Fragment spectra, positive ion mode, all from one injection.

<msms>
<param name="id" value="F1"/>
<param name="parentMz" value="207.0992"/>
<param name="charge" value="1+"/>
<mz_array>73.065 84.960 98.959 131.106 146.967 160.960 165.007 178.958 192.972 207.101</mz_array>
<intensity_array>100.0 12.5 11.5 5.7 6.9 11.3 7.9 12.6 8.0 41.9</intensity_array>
<assignment>"C4H9O+ loss of C6H7NaO2" "" "" "C7H15O2+ loss of C3HNaO" "" "" "" "" "" "C10H16NaO3+ precursor"</assignment>
</msms>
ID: Best ion formula, uncertain: C10H16NaO3+. Possibly formed in the source. It comes off at 8.8 min.

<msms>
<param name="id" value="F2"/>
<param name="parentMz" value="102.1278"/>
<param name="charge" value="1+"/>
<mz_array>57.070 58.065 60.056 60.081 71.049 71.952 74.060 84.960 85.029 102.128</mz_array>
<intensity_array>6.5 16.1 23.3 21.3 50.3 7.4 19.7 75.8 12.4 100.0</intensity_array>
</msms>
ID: Likely formula C6H15N ([M+H]+, ion C6H16N+). It comes off at 8.5 min.

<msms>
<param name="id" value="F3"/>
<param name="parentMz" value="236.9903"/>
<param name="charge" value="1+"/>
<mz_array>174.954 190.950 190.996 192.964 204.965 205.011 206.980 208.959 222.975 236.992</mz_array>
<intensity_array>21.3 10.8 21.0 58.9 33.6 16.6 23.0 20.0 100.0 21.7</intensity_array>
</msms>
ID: Likely inorganic or metal-containing ion. It comes off at 8.6 min.

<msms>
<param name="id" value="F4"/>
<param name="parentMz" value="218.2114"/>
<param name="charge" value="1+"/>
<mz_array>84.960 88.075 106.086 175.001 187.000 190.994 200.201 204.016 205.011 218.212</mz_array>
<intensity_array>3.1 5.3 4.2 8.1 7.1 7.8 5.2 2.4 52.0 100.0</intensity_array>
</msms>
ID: Ion formula C12H28NO2+; adduct and structure open. It comes off at 8.6 min.

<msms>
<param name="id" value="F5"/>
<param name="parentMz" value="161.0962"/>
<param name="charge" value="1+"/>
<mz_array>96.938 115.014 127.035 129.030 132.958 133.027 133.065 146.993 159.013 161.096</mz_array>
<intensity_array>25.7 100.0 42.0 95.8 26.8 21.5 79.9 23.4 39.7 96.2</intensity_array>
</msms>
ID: Best ion formula, uncertain: C11H13O+. This ion alone may not settle the call. Some main peaks are unassigned, so the spectrum may be mixed. It comes off at 8.8 min.

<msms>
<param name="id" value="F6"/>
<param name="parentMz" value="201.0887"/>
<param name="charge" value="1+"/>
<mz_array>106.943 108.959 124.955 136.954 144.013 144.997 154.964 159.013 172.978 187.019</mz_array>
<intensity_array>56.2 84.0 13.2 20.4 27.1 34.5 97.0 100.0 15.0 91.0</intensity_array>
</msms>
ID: Ion formula C11H14NaO2+; adduct and structure open. This ion alone may not settle the call. Some main peaks are unassigned, so the spectrum may be mixed. It comes off at 8.8 min.

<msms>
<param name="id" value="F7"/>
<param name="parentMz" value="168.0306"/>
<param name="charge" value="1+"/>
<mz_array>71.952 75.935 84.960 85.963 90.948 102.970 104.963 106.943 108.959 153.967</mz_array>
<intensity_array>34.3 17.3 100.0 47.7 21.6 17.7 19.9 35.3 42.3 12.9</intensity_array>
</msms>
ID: Likely inorganic or metal-containing ion. It comes off at 8.6 min.

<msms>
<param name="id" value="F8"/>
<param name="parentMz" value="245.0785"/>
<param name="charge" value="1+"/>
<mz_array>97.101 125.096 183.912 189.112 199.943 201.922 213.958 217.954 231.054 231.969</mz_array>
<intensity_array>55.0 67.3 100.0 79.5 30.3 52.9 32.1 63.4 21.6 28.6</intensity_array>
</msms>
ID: Unassigned. It comes off at 8.7 min.

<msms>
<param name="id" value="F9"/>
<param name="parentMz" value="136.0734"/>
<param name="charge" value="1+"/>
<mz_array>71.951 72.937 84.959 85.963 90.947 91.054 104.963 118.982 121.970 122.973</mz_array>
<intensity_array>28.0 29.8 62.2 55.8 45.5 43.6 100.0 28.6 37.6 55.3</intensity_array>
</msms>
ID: Likely inorganic or metal-containing ion. It comes off at 8.7 min.

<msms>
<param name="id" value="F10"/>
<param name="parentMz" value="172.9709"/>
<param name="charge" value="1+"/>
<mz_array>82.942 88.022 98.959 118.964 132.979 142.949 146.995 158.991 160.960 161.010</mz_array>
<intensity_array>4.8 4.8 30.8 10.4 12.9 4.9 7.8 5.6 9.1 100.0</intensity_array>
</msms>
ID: Likely inorganic or metal-containing ion. It comes off at 8.7 min.

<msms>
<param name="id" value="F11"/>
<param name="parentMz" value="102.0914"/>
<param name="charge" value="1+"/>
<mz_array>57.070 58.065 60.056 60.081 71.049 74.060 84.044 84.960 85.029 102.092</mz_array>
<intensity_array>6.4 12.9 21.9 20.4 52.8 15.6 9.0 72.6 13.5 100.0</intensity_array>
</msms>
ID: Ion formula C5H12NO+; adduct and structure open. It comes off at 8.5 min.

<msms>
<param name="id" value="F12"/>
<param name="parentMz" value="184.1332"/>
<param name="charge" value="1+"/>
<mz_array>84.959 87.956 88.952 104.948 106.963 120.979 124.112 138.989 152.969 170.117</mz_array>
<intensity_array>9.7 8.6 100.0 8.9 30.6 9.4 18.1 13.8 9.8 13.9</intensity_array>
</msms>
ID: Ion formula C10H18NO2+; adduct and structure open. A better scan would help confirm this. Some main peaks are unassigned, so the spectrum may be mixed. It comes off at 8.7 min.

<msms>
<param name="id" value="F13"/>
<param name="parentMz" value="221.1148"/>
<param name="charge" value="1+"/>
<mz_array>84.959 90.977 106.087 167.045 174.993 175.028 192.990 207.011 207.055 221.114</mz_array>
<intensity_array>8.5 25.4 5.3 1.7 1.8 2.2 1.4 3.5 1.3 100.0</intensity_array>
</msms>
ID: Ion formula C11H18NaO3+; adduct and structure open. This ion alone may not settle the call. It comes off at 8.7 min.

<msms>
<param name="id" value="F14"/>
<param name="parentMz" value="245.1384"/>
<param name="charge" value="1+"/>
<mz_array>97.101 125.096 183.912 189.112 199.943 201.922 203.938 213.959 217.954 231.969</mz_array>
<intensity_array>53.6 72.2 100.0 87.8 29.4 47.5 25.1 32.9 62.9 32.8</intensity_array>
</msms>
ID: No confident match or formula. It comes off at 8.7 min.

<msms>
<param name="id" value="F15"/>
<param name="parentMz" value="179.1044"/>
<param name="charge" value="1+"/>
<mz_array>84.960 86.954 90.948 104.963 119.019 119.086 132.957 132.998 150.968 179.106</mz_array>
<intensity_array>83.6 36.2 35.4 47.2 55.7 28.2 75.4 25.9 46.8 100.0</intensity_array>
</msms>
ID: Ion formula C9H16NaO2+; adduct and structure open. This ion alone may not settle the call. It comes off at 8.6 min.

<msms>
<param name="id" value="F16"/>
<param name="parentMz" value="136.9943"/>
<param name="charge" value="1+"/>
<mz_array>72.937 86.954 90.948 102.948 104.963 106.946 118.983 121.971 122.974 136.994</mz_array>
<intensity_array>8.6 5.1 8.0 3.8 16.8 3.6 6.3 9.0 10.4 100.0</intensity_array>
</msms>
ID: Likely inorganic or metal-containing ion. It comes off at 8.8 min.

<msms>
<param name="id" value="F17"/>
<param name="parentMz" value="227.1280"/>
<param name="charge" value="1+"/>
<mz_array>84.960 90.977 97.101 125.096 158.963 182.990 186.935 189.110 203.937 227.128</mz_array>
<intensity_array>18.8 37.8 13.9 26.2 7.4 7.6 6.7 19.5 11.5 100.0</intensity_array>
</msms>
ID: Ion formula C12H19O4+; adduct and structure open. A better scan would help confirm this. It comes off at 8.7 min.

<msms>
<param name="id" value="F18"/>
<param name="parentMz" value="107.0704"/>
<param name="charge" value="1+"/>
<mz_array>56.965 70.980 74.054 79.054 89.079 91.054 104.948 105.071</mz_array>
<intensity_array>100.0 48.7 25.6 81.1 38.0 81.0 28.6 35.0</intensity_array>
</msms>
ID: Ion formula C4H11O3+; adduct and structure open. A better scan would help confirm this. Some main peaks are unassigned, so the spectrum may be mixed. It comes off at 8.7 min.

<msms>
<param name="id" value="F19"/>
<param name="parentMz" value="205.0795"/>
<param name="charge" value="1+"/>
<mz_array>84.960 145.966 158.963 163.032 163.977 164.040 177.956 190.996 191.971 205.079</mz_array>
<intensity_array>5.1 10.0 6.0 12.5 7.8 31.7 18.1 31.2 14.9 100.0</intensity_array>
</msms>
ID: Best ion formula, uncertain: C11H13N2S+. The call may need more than this one scan. It comes off at 8.6 min.

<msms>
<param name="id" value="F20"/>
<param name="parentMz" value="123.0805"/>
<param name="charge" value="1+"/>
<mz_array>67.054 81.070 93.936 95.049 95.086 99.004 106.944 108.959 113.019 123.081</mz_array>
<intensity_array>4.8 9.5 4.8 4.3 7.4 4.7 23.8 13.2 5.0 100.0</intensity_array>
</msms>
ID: Likely formula C8H10O ([M+H]+, ion C8H11O+). It comes off at 8.6 min.

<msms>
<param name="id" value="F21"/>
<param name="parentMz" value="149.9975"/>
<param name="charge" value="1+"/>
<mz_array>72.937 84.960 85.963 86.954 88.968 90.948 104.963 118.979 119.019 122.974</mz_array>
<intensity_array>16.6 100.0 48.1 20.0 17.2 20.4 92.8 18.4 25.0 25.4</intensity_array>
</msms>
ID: Likely inorganic or metal-containing ion. It comes off at 8.6 min.

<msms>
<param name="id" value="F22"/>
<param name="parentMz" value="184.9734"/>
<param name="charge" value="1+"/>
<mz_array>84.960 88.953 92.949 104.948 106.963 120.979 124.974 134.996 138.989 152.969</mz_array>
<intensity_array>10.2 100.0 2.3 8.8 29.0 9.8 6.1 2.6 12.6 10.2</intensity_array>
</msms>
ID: Likely inorganic or metal-containing ion. It comes off at 8.5 min.

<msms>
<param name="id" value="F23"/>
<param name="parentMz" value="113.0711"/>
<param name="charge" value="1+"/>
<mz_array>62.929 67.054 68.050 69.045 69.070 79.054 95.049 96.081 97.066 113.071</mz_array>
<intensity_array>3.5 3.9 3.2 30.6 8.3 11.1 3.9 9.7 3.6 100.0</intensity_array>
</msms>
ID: Likely formula C5H8N2O ([M+H]+, ion C5H9N2O+). It comes off at 8.7 min.

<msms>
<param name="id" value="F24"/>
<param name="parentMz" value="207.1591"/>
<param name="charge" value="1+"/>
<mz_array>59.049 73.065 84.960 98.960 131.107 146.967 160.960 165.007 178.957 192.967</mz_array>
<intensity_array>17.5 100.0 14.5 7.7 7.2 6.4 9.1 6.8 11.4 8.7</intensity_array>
<assignment>"C3H7O+ loss of C7H16O3" "C4H9O+ loss of C6H14O3" "" "" "C7H15O2+ loss of C3H8O2" "" "" "" "" ""</assignment>
</msms>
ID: Likely formula C10H22O4 ([M+H]+, ion C10H23O4+). It comes off at 8.6 min.
Ranked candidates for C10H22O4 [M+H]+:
COCC(C)OCC(C)OCC(C)O (0.29)
2-[2-(2-methoxypropoxy)propoxy]propan-1-ol, COC(C)COC(C)COC(C)CO (0.07)
none of these (0.64)

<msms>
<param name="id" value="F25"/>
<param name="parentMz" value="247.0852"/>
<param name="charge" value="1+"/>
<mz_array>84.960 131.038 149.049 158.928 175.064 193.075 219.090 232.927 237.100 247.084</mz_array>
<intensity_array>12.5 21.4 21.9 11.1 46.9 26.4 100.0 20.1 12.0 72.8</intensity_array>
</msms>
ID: Reads as calcium adduct ion (CaC9H19O5+). It comes off at 8.7 min.

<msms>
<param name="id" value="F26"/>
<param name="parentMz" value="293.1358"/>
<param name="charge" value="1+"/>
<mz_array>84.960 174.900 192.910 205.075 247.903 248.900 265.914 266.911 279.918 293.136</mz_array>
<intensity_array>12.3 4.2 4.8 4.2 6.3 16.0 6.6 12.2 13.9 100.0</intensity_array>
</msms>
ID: Likely inorganic or metal-containing ion. It comes off at 8.7 min.

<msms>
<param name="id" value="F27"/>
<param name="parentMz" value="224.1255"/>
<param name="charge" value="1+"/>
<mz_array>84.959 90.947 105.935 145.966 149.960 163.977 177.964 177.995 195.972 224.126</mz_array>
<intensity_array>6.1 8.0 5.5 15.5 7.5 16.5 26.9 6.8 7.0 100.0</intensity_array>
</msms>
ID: Likely inorganic or metal-containing ion. It comes off at 8.5 min.

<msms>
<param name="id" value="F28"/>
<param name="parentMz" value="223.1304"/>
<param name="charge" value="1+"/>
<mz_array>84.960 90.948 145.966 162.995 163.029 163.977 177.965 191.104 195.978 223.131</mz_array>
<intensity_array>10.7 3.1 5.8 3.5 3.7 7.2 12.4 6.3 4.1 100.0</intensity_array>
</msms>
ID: Best ion formula, uncertain: C11H20NaO3+. A better scan would help confirm this. It comes off at 8.7 min.

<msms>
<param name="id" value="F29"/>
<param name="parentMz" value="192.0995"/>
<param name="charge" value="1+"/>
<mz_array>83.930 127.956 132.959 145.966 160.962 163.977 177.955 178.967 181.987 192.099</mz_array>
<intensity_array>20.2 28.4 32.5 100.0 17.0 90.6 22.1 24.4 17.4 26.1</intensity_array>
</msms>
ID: Likely inorganic or metal-containing ion. It comes off at 8.7 min.

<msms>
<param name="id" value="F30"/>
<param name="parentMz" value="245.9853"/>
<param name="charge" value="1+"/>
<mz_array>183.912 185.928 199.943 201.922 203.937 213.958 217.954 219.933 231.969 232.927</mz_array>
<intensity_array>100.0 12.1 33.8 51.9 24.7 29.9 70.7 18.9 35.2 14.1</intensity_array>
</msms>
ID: Likely inorganic or metal-containing ion. It comes off at 8.6 min.

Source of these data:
Source: Mus musculus
MS platform: Q Exactive HF
Material: pancreatic islets
Data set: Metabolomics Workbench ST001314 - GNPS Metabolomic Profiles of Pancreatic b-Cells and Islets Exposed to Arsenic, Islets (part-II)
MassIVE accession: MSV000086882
